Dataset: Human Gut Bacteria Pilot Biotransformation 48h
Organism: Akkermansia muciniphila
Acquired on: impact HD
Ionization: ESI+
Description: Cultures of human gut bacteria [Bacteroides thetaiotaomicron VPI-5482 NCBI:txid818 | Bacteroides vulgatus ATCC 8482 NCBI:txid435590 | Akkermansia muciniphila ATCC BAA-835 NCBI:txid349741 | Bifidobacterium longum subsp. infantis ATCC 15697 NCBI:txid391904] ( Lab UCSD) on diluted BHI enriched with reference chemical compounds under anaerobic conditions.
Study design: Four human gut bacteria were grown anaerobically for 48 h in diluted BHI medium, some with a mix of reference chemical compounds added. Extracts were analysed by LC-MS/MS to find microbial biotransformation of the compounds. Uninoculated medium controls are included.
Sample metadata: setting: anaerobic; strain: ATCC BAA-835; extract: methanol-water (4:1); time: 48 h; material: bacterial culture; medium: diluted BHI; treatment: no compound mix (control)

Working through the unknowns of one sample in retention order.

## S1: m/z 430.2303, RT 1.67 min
    86.0615;63 C4H8NO+
    86.0978;21 C5H12N+
    143.0815;58 C6H11N2O2+
    143.1186;41 C7H15N2O+
    147.0768;14 C5H11N2O3+
    171.0769;76 C7H11N2O3+
    189.1244;17 C8H17N2O3+
    260.1256;100 C10H18N3O5+ (loss of C8H14N2O2)
    302.1737;49
    303.1732;13 C17H23N2O3+ (loss of CH9N3O4)
Annotation: Likely formula C18H31N5O7 ([M+H]+, ion C18H32N5O7+). This scan alone may not settle the call. Confidence 0.81.

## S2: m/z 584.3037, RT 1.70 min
    127.0872;100 C6H11N2O+
    147.0767;17 C5H11N2O3+
    155.0820;72 C7H11N2O2+
    171.0775;32 C7H11N2O3+
    325.1508;37
    410.2419;25
    430.2317;32
    438.2367;34 C20H32N5O6+ (loss of C5H10N2O3)
    527.2812;29 C23H39N6O8+ (loss of C2H3NO)
    584.3040;45 C25H42N7O9+ precursor
Annotation: Likely formula C25H41N7O9 ([M+H]+, ion C25H42N7O9+). Confidence 0.81.

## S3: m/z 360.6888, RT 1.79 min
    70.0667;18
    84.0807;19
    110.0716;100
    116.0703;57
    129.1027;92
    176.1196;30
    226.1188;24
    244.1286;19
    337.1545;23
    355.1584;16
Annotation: Fragments with one fitting formula: 116.0703 C5H10NO2+, 84.0807 C5H10N+. No confident formula. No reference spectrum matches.

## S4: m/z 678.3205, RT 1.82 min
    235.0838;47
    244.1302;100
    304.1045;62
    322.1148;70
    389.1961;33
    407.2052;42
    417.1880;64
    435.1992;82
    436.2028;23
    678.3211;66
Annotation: Tentative composition C29H44N9O10+. Confidence 0.61.

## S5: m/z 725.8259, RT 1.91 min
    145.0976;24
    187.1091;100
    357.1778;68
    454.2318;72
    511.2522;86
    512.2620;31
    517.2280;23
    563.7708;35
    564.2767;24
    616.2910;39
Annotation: Losses from the precursor: C6H10O5 to 563.7708. No confident formula. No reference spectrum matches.

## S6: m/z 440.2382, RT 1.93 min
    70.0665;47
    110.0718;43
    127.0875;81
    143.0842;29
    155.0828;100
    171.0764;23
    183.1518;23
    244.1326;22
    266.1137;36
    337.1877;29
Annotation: Fragments with one fitting formula: 70.0665 C4H8N+. No confident formula. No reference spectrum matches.

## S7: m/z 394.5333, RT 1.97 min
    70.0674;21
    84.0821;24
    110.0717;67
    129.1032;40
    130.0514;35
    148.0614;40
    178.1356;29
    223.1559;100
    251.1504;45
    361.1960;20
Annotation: Fragments with one fitting formula: 84.0821 C5H10N+. No confident formula. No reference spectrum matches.

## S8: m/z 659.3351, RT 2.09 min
    171.1149;45
    243.1100;72
    259.0924;37
    271.1421;35
    276.1185;44
    355.1256;46
    373.1348;55
    384.2272;33
    390.1626;63 C14H24N5O8+
    659.3356;100
Annotation: Likely formula C27H46N8O11 ([M+H]+, ion C27H47N8O11+). Confidence 0.87.
Possible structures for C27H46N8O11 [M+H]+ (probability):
  0.16 CCC(C)C(N)C(=O)NCC(=O)NC(C(=O)NC(CC(N)=O)C(=O)NC(CCC(N)=O)C(=O)NC(CCC(=O)O)C(=O)O)C(C)C (in silico)
  0.84 not listed

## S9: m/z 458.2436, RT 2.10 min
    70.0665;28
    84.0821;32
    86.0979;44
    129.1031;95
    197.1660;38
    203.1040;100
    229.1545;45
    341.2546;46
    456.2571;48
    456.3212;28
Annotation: Fragments with one fitting formula: 86.0979 C5H12N+, 84.0821 C5H10N+, 70.0665 C4H8N+. No confident formula. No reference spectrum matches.

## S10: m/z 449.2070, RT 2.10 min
    104.0540;41 C4H10NS+
    116.0711;49 C5H10NO2+
    130.0861;66 C6H12NO2+
    141.0662;41 C6H9N2O2+
    157.0979;25 C7H13N2O2+
    175.1087;83 C7H15N2O3+
    185.0935;100 C8H13N2O3+
    203.1054;39 C11H13N3O+•
    227.1419;33 C14H17N3+•
    247.1129;44 C10H19N2O3S+
Annotation: Tentatively CSCCC(NC(=O)C(NC(=O)C(N)C(C)O)C(C)O)C(=O)N1CCCC1C(=O)O or a related isomer (C18H32N4O7S, [M+H]+). Confidence 0.56.
Possible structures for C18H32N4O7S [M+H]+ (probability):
  0.56 CSCCC(NC(=O)C(NC(=O)C(N)C(C)O)C(C)O)C(=O)N1CCCC1C(=O)O
  0.44 not listed

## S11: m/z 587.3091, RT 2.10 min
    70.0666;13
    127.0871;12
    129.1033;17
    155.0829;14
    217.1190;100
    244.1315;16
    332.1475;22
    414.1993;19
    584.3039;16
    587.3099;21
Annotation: Fragments with one fitting formula: 70.0666 C4H8N+. No confident formula. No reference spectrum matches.

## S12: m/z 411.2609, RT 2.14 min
    70.0660;12 C4H8N+
    72.0828;4
    110.0693;4
    116.0709;19 C5H10NO2+
    127.0869;3
    129.1043;5
    171.1500;15 C9H19N2O+
    213.1247;100 C10H17N2O3+ (loss of C10H18N2O2)
    214.1266;13
    227.1389;4 C11H19N2O3+ (loss of C9H16N2O2)
Annotation: Likely CC(C)C(N)C(=O)NC(C(=O)N1CCCC1C(=O)N1CCCC1C(=O)O)C(C)C or a close isomer (C20H34N4O5, [M+H]+). Confidence 0.73.
Possible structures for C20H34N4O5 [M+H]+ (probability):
  0.73 CC(C)C(N)C(=O)NC(C(=O)N1CCCC1C(=O)N1CCCC1C(=O)O)C(C)C
  0.27 not listed

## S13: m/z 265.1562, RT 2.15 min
    70.0657;15 C4H8N+ (loss of C10H13NO3)
    72.0832;38
    79.0220;10
    84.0815;7 C5H10N+ (loss of C9H11NO3)
    86.0975;13 C5H12N+ (loss of C9H9NO3)
    120.0814;100 C8H10N+ (loss of C6H11NO3)
    121.0832;5
    129.1015;5
    166.0847;8
    185.1307;8
Annotation: Likely formula C14H20N2O3 ([M+H]+, ion C14H21N2O3+). This scan alone may not settle the call. Confidence 0.74.
Possible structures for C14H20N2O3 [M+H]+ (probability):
  0.14 Phenylalanylvaline, CC(C)C(NC(=O)C(N)Cc1ccccc1)C(=O)O
  0.05 Valylphenylalanine, CC(C)C(N)C(=O)NC(Cc1ccccc1)C(=O)O
  0.81 not listed

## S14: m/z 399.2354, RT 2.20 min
    110.0720;11 C5H8N3+
    181.0979;15 C9H13N2O2+
    209.0927;33 C10H13N2O3+ (loss of C7H18N4O2)
    240.1457;11 C10H18N5O2+ (loss of C7H13NO3)
    251.1143;13 C11H15N4O3+ (loss of C6H16N2O2)
    268.1413;14 C11H18N5O3+ (loss of C6H13NO2)
    271.1780;13 C12H23N4O3+ (loss of C5H8N2O2)
    286.1531;100
    287.1557;14
    399.2360;59 C17H31N6O5+ precursor
Annotation: Likely formula C17H30N6O5 ([M+H]+, ion C17H31N6O5+). Confidence 0.78.

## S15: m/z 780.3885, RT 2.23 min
    127.0871;18 C6H11N2O+
    155.0824;19 C7H11N2O2+
    268.1312;8
    325.1519;8
    456.2465;16
    521.2723;19
    578.2936;22
    626.3154;17
    723.3680;7 C32H51N8O11+ (loss of C2H3NO)
    780.3886;100 C34H54N9O12+ precursor
Annotation: Likely formula C34H53N9O12 ([M+H]+, ion C34H54N9O12+). Confidence 0.79.
Possible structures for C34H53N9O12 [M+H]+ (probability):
  0.19 CC(C)C(NC(=O)C1CCCN1C(=O)CNC(=O)C1CC(O)CN1C(=O)C1CCCN1C(=O)CN)C(=O)NCC(=O)N1CCCC1C(=O)NC(CO)C(=O)O (in silico)
  0.81 not listed

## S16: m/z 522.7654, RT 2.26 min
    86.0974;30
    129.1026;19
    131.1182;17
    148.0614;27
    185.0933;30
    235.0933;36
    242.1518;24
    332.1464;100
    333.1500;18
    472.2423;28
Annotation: Fragments with one fitting formula: 86.0974 C5H12N+. No confident formula. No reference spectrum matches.

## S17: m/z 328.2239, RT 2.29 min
    70.0669;30
    72.0818;35 C4H10N+
    86.0975;100 C5H12N+
    87.1006;10
    110.0715;16 C5H8N3+
    116.0713;97 C5H10NO2+
    120.0813;35 C8H10N+
    129.1019;9
    136.0763;9 C8H10NO+ (loss of C8H20N2O3)
    185.1658;88 C10H21N2O+ (loss of C6H9NO3)
Annotation: Tentatively Leu-Val-Pro, CC(C)CC(N)C(=O)NC(C(=O)N1CCCC1C(=O)O)C(C)C or a related isomer (C16H29N3O4, [M+H]+). Confidence 0.52.
Possible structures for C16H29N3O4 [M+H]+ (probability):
  0.10 Ile-Val-Pro, CCC(C)C(N)C(=O)NC(C(=O)N1CCCC1C(=O)O)C(C)C
  0.08 Val-Ile-Pro, CCC(C)C(NC(=O)C(N)C(C)C)C(=O)N1CCCC1C(=O)O
  0.06 Leu-Val-Pro, CC(C)CC(N)C(=O)NC(C(=O)N1CCCC1C(=O)O)C(C)C
  0.04 Val-Leu-Pro, CC(C)CC(NC(=O)C(N)C(C)C)C(=O)N1CCCC1C(=O)O
  0.72 not listed

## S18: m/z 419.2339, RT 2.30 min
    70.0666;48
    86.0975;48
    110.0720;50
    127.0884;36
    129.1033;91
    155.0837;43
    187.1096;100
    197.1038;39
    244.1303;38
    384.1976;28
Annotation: Losses from the precursor: H2O + NH3 to 384.1976. Fragments with one fitting formula: 86.0975 C5H12N+, 70.0666 C4H8N+. No confident formula. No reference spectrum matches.

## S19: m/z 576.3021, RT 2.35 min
    217.1224;41 C14H17O2+
    229.1557;64 C11H21N2O3+
    245.1287;22 C14H17N2O2+
    314.1722;100
    331.1625;18
    332.1305;19
    350.1397;23
    363.1785;24
    376.1926;28
    428.2152;39 C18H30N5O7+ (loss of C5H12N2O3)
Annotation: Tentative composition C23H42N7O10+. This spectrum alone may not be enough to confirm it. Confidence 0.70.

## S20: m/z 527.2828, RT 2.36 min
    70.0664;12 C4H8N+
    127.0874;22 C6H11N2O+
    143.0824;10 C6H11N2O2+
    143.1180;10 C7H15N2O+
    155.0829;24 C7H11N2O2+
    171.0776;23 C7H11N2O3+
    187.1087;100 C8H15N2O3+
    244.1303;35 C10H18N3O4+
    357.1788;72 C15H25N4O6+ (loss of C8H14N2O2)
    358.1824;15
Annotation: Likely formula C23H38N6O8 ([M+H]+, ion C23H39N6O8+). This scan alone may not settle the call. Confidence 0.86.

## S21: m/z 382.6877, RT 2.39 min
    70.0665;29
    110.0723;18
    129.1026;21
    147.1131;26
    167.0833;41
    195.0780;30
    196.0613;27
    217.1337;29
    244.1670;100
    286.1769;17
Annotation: Fragments with one fitting formula: 70.0665 C4H8N+. No confident formula. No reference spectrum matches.

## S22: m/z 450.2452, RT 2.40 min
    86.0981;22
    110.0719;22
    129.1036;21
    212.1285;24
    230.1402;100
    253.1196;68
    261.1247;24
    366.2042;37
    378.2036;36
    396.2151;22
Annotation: Probably not a sample metabolite as such: magnesium adduct ion, MgC18H39N4O5Cl+. This scan alone may not settle the call. Confidence 0.67.

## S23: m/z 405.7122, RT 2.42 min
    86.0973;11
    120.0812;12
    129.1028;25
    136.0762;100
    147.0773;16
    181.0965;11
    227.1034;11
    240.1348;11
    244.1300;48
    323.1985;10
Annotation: Fragments with one fitting formula: 120.0812 C8H10N+, 86.0973 C5H12N+. No confident formula. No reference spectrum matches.

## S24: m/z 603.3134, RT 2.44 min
    136.0763;10 C8H10NO+
    147.0773;16 C5H11N2O3+
    169.1341;13 C9H17N2O+
    197.1296;19 C10H17N2O2+
    233.1290;7 C13H17N2O2+
    244.1303;100 C10H18N3O4+
    245.1329;13
    261.1249;6 C14H17N2O3+
    407.1934;9 C19H27N4O6+ (loss of C10H16N2O2)
    603.3145;19 C29H43N6O8+ precursor
Annotation: Likely CC(C)C(N)C(=O)N1CCCC1C(=O)NC(Cc1ccc(O)cc1)C(=O)N1CCCC1C(=O)NC(CCC(N)=O)C(=O)O or a close isomer (C29H42N6O8, [M+H]+). Confidence 0.78.
Possible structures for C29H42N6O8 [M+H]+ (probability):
  0.78 CC(C)C(N)C(=O)N1CCCC1C(=O)NC(Cc1ccc(O)cc1)C(=O)N1CCCC1C(=O)NC(CCC(N)=O)C(=O)O
  0.22 not listed

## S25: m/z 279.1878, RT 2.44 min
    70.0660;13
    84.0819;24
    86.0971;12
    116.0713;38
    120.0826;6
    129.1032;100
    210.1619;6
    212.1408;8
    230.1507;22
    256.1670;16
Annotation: Fragments with one fitting formula: 116.0713 C5H10NO2+, 86.0971 C5H12N+, 84.0819 C5H10N+, 70.0660 C4H8N+. No confident formula. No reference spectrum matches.

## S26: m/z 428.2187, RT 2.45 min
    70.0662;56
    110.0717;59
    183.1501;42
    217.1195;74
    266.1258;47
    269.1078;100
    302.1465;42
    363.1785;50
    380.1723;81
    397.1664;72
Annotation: Fragments with one fitting formula: 70.0662 C4H8N+. No confident formula. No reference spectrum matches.

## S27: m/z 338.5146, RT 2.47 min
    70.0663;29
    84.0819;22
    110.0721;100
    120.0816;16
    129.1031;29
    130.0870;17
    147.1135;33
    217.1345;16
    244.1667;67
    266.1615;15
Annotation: Fragments with one fitting formula: 120.0816 C8H10N+, 84.0819 C5H10N+, 70.0663 C4H8N+. No confident formula. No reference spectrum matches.

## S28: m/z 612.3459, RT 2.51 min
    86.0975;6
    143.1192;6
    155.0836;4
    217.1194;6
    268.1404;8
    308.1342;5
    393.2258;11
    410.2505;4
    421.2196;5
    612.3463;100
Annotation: Fragments with one fitting formula: 143.1192 C7H15N2O+, 86.0975 C5H12N+. No confident formula. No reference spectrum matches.

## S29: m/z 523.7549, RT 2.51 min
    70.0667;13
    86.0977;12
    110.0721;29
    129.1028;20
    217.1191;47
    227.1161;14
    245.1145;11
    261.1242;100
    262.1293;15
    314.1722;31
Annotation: Fragments with one fitting formula: 86.0977 C5H12N+. No confident formula. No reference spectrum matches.

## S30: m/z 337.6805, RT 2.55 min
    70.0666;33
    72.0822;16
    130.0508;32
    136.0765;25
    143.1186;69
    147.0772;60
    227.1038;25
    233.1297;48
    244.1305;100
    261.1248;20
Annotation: Fragments with one fitting formula: 130.0508 C5H8NO3+, 72.0822 C4H10N+, 70.0666 C4H8N+. No confident formula. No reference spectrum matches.

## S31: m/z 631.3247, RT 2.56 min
    147.0772;18 C5H11N2O3+
    227.1099;10
    229.1560;19 C11H21N2O3+
    244.1303;100
    245.1329;14
    255.1103;11
    272.1369;14
    518.2396;10 C20H36N7O7S+ (loss of C6H11NO)
    614.2987;10 C26H44N7O8S+ (loss of NH3)
    631.3242;84 C26H47N8O8S+ precursor
Annotation: Likely formula C26H46N8O8S ([M+H]+, ion C26H47N8O8S+). This scan alone may not settle the call. Confidence 0.89.

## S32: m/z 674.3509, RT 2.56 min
    147.0773;11 C5H11N2O3+
    227.1037;4
    233.1298;14 C13H17N2O2+
    244.1303;100
    245.1333;13
    261.1244;9 C14H17N2O3+
    268.1671;6 C13H22N3O3+
    407.1934;5 C19H27N4O6+
    504.2467;17
    505.2501;6
Annotation: Tentatively CC(N)C(=O)NC(C(=O)N1CCCC1C(=O)NC(Cc1ccc(O)cc1)C(=O)N1CCCC1C(=O)NC(CCC(N)=O)C(=O)O)C(C)C or a related isomer (C32H47N7O9, [M+H]+). Confidence 0.51.
Possible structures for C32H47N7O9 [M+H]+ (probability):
  0.51 CC(N)C(=O)NC(C(=O)N1CCCC1C(=O)NC(Cc1ccc(O)cc1)C(=O)N1CCCC1C(=O)NC(CCC(N)=O)C(=O)O)C(C)C
  0.49 not listed

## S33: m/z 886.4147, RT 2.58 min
    215.1403;8 C10H19N2O3+
    244.1280;8
    324.1559;21
    437.2399;13
    522.2196;8
    653.3156;20
    670.3403;100
    671.3425;37
    672.3441;9
    886.4166;24 C37H60N9O16+ precursor
Annotation: Likely formula C37H59N9O16 ([M+H]+, ion C37H60N9O16+). Confidence 0.78.

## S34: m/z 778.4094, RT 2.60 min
    127.0872;14 C6H11N2O+
    155.0821;25 C7H11N2O2+
    187.1085;11 C8H15N2O3+
    357.1782;19
    422.2407;11
    454.2307;77
    455.2335;20
    511.2515;38
    592.3104;10
    778.4091;100 C35H56N9O11+ precursor
Annotation: Likely formula C35H55N9O11 ([M+H]+, ion C35H56N9O11+). Confidence 0.70.
Possible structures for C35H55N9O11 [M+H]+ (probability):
  0.11 CC(C)CC(NC(=O)C1CCCN1C(=O)CN)C(=O)NCC(=O)N1CCCC1C(=O)N1CC(O)CC1C(=O)NCC(=O)N1CCCC1C(=O)NC(C)C(=O)O (in silico)
  0.89 not listed
